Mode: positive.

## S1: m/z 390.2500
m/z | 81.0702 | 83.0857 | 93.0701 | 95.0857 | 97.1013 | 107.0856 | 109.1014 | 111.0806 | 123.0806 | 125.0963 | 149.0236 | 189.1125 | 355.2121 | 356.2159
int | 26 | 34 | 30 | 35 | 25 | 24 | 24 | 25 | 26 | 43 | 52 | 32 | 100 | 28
ion | C6H9+ | C6H11+ | C7H9+ | C7H11+ | C7H13+ | C8H11+ | C8H13+ | C7H11O+ | C8H11O+ | C8H13O+ | C8H5O3+ | C9H17O4+ | C19H31O6+ loss of H2O + NH3 | -
What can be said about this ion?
Ion formula probably C19H36NO7+. This ion alone may not settle the call. Elutes at 209 s.

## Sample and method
Organism: Homo sapiens
MS platform: Q Exactive
Study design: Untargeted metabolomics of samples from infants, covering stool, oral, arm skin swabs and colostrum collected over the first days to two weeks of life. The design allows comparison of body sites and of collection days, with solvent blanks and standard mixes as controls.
Time: day 6
Extract: ethanol-water (9:1)
Method: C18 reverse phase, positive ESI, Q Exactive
Material: arm skin swab
